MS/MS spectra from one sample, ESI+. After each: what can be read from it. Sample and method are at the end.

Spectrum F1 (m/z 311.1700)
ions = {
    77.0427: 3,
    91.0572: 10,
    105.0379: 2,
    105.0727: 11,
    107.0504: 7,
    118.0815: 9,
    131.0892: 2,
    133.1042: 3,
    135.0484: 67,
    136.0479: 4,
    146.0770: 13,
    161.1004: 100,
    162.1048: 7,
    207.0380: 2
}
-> Fragments with one fitting formula: 107.0504 C7H7O+. Formula candidates: C17H27O3S+ (score 0.76, explains 66%). Retention time: 9.4 min.

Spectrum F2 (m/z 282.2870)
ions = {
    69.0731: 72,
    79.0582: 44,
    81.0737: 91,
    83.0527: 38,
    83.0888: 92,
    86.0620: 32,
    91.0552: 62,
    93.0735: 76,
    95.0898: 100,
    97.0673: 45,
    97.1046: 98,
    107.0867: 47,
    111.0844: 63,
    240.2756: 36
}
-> Precursor loses C2H2O to 240.2756. Retention time: 9.5 min.

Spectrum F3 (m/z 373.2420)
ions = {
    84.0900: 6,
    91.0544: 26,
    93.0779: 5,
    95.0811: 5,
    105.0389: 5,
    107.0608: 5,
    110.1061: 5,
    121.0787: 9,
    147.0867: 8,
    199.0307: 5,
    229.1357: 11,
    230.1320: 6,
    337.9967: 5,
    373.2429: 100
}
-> Fragments with one fitting formula: 107.0608 C6H7N2+, 91.0544 C7H7+. Retention time: 9.6 min.

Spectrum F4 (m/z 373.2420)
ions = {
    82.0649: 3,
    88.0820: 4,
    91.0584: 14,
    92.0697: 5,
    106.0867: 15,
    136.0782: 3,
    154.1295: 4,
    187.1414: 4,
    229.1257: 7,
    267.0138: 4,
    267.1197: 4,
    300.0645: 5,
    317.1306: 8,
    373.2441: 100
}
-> Fragments with one fitting formula: 106.0867 C4H12NO2+, 82.0649 C5H8N+. Retention time: 9.6 min.

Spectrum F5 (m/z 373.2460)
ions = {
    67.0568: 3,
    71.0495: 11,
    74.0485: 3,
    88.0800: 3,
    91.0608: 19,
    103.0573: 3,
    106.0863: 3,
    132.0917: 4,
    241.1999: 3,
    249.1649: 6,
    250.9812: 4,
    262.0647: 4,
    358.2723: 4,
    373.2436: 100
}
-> Fragments with one fitting formula: 106.0863 C4H12NO2+, 71.0495 C4H7O+. Retention time: 9.6 min.

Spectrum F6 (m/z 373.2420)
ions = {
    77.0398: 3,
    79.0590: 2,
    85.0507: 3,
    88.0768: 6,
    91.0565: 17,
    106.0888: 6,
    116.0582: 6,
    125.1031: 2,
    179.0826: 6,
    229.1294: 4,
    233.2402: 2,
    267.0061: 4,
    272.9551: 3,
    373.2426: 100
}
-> Fragments with one fitting formula: 88.0768 C4H10NO+, 77.0398 C6H5+. Retention time: 9.7 min.

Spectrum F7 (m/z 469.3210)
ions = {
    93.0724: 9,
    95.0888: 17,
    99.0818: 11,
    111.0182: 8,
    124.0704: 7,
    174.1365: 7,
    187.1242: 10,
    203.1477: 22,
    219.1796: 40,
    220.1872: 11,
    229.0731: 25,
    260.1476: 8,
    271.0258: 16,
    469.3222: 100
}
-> Fragments with one fitting formula: 99.0818 C6H11O+. Retention time: 9.8 min.

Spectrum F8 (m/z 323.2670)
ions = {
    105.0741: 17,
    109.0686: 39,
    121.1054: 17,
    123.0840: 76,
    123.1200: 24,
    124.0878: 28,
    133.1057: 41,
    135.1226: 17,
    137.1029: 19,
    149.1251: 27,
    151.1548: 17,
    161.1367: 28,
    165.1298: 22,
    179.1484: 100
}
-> No confident match or formula. Retention time: 9.9 min.

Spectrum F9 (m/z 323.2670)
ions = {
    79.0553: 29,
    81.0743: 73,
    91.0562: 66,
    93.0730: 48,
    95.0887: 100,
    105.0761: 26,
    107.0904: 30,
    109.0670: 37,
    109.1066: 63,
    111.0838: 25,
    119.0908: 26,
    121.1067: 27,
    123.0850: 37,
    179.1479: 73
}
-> Fragments with one fitting formula: 79.0553 C6H7+. Retention time: 9.9 min.

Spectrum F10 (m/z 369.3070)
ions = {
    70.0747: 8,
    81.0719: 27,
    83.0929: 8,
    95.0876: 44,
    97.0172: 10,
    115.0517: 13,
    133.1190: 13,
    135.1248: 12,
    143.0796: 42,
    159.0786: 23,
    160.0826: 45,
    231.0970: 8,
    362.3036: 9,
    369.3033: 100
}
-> No annotation. Retention time: 10.0 min.

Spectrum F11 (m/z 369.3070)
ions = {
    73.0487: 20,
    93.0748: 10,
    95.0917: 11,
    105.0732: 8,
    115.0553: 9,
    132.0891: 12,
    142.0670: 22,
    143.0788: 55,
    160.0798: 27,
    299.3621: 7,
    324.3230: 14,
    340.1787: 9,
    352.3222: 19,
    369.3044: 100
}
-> Fragments with one fitting formula: 115.0553 C9H7+. Retention time: 10.0 min.

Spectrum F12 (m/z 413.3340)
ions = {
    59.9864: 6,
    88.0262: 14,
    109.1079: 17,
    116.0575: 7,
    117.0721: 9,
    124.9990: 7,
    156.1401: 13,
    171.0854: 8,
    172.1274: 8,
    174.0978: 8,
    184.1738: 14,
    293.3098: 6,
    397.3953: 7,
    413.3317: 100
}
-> Fragments with one fitting formula: 156.1401 C9H18NO+. Retention time: 10.0 min.

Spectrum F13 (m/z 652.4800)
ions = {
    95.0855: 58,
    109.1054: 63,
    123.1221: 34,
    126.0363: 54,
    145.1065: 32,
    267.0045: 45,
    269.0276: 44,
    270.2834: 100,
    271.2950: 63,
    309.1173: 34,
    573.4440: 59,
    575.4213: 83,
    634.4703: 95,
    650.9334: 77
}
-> Precursor loses H2O to 634.4703. Fragments with one fitting formula: 95.0855 C7H11+. Retention time: 10.3 min.

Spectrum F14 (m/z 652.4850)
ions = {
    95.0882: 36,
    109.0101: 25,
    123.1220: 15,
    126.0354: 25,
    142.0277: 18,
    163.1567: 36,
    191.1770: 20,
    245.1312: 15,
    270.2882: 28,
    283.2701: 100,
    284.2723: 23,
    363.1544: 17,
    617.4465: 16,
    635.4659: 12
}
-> Precursor loses H2O + NH3 to 617.4465. Fragments with one fitting formula: 163.1567 C6H19N4O+. Retention time: 10.4 min.

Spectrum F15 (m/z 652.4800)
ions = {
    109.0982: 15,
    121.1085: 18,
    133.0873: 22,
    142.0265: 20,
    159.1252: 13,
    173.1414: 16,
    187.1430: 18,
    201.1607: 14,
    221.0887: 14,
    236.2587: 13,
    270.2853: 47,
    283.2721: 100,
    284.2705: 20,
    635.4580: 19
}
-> Fragments with one fitting formula: 159.1252 C6H15N4O+, 133.0873 C6H13O3+. Retention time: 10.5 min.

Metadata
Organism or sample type: Burkholderia glumae
Instrument: Xevo G2 Q-Tof
Preparation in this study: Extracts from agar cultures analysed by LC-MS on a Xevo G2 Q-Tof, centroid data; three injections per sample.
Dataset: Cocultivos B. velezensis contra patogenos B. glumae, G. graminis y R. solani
